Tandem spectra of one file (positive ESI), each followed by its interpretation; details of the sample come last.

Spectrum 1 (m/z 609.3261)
104.1059,"0.095" "C5H14NO+"|120.0785,"0.104"|124.0760,"0.128" "C7H10NO+"|142.0200,"0.088"|180.1020,"1.000" "C10H14NO2+"|181.1065,"0.162"|184.0743,"0.128" "C12H10NO+"|198.9652,"0.079"|235.1072,"0.086" "C12H15N2O3+"|252.0059,"0.108"|274.9042,"0.081"|287.1272,"0.081"|295.0819,"0.104" "C15H11N4O3+"|301.1545,"0.097" "C17H21N2O3+"|303.1699,"0.462" "C17H23N2O3+"|304.1736,"0.178"|330.9159,"0.095"|379.0565,"0.124"|484.2370,"0.113"|486.2689,"0.135" "C27H38N2O6+•"|531.0532,"0.079"|562.2330,"0.099"
What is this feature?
Likely formula C33H44N4O7 ([M+H]+, ion C33H45N4O7+). Likely class: Tetrapyrroles and derivatives. This scan alone may not settle the call. Observed at 4.3 min.
Candidates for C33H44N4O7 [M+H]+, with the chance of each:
- CCC1=C(C)C(Cc2[nH]c(Cc3[nH]c(CC4NC(=O)C(C)=C4CCO)c(C)c3CCC(=O)O)c(CCC(=O)O)c2C)NC1=O 22%
- CC=C1C(=O)NC(Cc2[nH]c(Cc3[nH]c(=CC4NC(=O)C(C)C4CC)c(=CO)c3CCC(=O)O)c(CCC(=O)O)c2C)C1C 3%
- CCC1C(=O)NC(Cc2[nH]c(Cc3[nH]c(C=C4NC(=O)C(C)C4CC)c(C)c3CCC(=O)O)c(CCC(=O)O)c2C)C1=CO 3%
- other 72%

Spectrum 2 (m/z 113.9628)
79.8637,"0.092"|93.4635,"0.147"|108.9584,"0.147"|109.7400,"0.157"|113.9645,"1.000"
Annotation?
Probably not a sample metabolite as such: iron adduct ion, FeC2H4NO+. This scan alone may not settle the call. Observed at 4.4 min.

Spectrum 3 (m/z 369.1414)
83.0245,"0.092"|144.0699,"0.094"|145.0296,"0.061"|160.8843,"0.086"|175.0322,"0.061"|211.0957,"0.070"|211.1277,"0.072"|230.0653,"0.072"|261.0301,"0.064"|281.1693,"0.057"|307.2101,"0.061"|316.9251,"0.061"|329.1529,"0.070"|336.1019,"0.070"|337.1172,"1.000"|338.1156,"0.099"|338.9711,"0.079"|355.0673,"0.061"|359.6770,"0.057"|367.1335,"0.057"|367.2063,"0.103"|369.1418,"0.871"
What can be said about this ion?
Best ion formula, uncertain: C18H22N2NaO5+. This ion alone may not settle the call. Observed at 4.2 min.

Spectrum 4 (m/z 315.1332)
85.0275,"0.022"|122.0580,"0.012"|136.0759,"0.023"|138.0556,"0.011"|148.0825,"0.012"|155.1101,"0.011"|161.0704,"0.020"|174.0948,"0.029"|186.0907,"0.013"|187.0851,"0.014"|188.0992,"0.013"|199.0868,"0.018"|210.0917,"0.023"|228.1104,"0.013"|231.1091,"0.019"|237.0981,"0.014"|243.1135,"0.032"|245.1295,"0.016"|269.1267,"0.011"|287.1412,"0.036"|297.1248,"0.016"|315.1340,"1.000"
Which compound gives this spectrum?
Best ion formula, uncertain: C17H19N2O4+. Observed at 4.6 min.

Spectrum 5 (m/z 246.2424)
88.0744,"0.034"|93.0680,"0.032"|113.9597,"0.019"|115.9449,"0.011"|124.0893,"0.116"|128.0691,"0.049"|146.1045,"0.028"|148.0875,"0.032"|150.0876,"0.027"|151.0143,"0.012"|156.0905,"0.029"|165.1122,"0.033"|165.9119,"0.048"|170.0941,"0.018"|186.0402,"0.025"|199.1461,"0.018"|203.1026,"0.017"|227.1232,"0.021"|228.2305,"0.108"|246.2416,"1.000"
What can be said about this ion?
Best ion formula, uncertain: C14H32NO2+. Observed at 4.3 min.

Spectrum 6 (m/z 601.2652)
184.0731,"0.155"|186.0847,"0.043"|195.1073,"0.044" "C5H15N4O4+"|199.1284,"0.041"|212.1319,"0.048"|225.1016,"0.077" "C14H13N2O+"|255.1551,"0.042" "C9H23N2O6+"|257.1282,"0.064" "C15H17N2O2+"|267.1076,"0.049" "C11H15N4O4+"|285.1258,"0.061" "C21H17O+"|299.1395,"1.000" "C20H17N3+•"|300.1404,"0.209"|301.1557,"0.064"|303.1359,"0.270" "C21H19O2+"|304.1362,"0.048"|419.9958,"0.042"|564.3109,"0.044"|599.2614,"0.046"|601.2601,"0.055" "C33H37N4O7+ (precursor)"
What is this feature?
Best ion formula, uncertain: C33H37N4O7+. This scan alone may not settle the call. Observed at 4.6 min.

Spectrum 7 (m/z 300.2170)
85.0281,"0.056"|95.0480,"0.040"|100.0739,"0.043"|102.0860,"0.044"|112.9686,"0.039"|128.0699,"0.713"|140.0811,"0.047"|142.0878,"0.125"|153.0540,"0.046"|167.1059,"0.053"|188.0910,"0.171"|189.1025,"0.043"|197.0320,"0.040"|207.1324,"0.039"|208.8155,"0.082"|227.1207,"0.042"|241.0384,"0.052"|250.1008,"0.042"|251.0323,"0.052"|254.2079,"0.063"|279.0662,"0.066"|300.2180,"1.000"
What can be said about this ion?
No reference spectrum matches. Ranked ion formulas (unconfirmed): C16H30NO4+ (40% of fragment height). Low-mass fragments fit 85.0281 C4H5O2+. Observed at 4.3 min.

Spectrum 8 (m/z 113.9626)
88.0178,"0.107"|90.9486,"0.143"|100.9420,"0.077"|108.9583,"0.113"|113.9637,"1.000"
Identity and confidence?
Reads as inorganic or metal-containing ion. This scan alone may not settle the call. Observed at 4.4 min.

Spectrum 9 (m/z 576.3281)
104.1072,"0.093" "C5H14NO+"|121.1049,"0.104"|125.0007,"0.089"|142.9340,"0.068"|157.1041,"0.089"|182.0401,"0.066"|184.0720,"1.000" "C5H15NO4P+"|197.0770,"0.080"|277.0894,"0.106"|299.1296,"0.068"|307.0692,"0.066"|311.0760,"0.066"|341.0829,"0.106"|390.8824,"0.066"|408.1847,"0.104"|422.2183,"0.068"|433.0493,"0.076"|437.2617,"0.066"|487.0490,"0.068"|531.5261,"0.091"|540.3052,"0.203" "C28H47NO7P+ (2 H2O lost)"|562.3421,"0.083"
Annotation?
Best ion formula, uncertain: C28H51NO9P+. Observed at 4.6 min.

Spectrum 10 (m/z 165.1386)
82.0651,"0.203" "C5H8N+ (C5H9N lost)"|84.9594,"0.269"|92.0487,"0.075" "C6H6N+ (C4H11N lost)"|96.0777,"0.183"|97.0828,"0.063"|100.0772,"0.078"|105.0715,"0.073"|111.1154,"0.520" "C8H15+ (C2H2N2 lost)"|122.0225,"0.208"|123.0860,"0.126"|124.9565,"0.093"|129.0618,"0.093"|131.0592,"0.085"|138.1266,"1.000" "C9H16N+ (HCN lost)"|143.9955,"0.068"|147.0786,"0.093"|150.0773,"0.080"|153.0808,"0.048"
Identity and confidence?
Likely formula C10H16N2 ([M+H]+, ion C10H17N2+). This scan alone may not settle the call. Observed at 4.6 min.
Candidates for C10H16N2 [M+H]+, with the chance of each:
- 2,5-diisocyano-2,5-dimethylhexane, [C-]#[N+]C(C)(C)CCC(C)(C)[N+]#[C-] 30%
- 1,8-diisocyanooctane, [C-]#[N+]CCCCCCCC[N+]#[C-] 14%
- 2,2,5,5-tetramethylhexanedinitrile, CC(C)(C#N)CCC(C)(C)C#N 10%
- 2,5-diisocyano-2,4-dimethylhexane, [C-]#[N+]C(C)C(C)CC(C)(C)[N+]#[C-] 5%
- other 41%

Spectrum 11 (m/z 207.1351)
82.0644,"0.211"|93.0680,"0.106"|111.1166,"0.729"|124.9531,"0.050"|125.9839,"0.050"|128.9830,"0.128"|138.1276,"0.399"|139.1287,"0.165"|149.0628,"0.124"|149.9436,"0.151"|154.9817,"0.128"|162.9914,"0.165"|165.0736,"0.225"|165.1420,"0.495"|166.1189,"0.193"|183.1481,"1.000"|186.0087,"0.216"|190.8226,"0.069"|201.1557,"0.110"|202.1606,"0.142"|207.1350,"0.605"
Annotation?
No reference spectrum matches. Formula: undetermined. Low-mass fragments fit 138.1276 C9H16N+, 111.1166 C8H15+. Observed at 4.6 min.

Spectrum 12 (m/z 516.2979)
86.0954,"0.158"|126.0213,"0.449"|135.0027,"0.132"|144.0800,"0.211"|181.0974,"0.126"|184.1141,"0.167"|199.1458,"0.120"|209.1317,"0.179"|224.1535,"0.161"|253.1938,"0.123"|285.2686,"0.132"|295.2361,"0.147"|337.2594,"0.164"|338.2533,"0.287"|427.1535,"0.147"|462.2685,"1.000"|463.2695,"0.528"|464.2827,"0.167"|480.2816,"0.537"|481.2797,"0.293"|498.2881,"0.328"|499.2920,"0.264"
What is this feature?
Ion formula C26H46NO7S+; adduct and structure open. Observed at 4.4 min.

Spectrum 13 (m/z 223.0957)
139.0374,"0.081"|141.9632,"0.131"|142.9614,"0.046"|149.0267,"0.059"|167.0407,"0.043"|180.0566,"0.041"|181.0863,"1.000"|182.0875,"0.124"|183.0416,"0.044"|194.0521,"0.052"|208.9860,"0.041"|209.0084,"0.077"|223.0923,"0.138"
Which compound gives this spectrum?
Ion formula C12H15O4+; adduct and structure open. This scan alone may not settle the call. Observed at 4.5 min.

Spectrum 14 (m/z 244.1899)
83.0836,"0.082"|97.0642,"0.052" "C6H9O+ (C7H17NO2 lost)"|99.0737,"0.052"|105.0702,"0.048" "C8H9+ (C5H17NO3 lost)"|114.0654,"0.046"|124.0863,"0.040"|135.1163,"0.041" "C10H15+ (C3H11NO3 lost)"|138.1286,"0.052"|180.1738,"0.095" "C12H22N+ (CH2O2 + H2O lost)"|183.1111,"0.053"|192.0644,"0.058"|198.1888,"0.059"|202.0616,"0.040"|204.0936,"0.048"|226.1310,"0.041"|226.1783,"1.000" "C13H24NO2+ (H2O lost)"|226.2199,"0.076"|227.1841,"0.155"|227.2152,"0.108"|228.1656,"0.044"|244.1917,"0.051" "C13H26NO3+ (precursor)"
Identity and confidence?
Likely formula C13H25NO3 ([M+H]+, ion C13H26NO3+). Observed at 4.4 min.

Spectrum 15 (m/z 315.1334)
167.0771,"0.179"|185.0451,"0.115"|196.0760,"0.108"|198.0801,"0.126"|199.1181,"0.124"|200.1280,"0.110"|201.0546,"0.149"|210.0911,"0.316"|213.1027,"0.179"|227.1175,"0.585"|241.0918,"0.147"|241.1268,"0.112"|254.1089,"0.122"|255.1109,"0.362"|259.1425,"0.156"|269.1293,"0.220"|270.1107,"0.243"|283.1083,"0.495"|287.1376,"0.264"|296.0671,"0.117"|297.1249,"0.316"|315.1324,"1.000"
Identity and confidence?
Likely formula C17H18N2O4 ([M+H]+, ion C17H19N2O4+). Observed at 4.2 min.

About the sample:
Organism or sample type: Homo sapiens
Instrument: maXis 4G
Preparation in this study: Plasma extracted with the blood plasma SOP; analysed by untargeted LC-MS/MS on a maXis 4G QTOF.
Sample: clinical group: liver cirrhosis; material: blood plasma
Dataset: Nobel twin study blood plasma
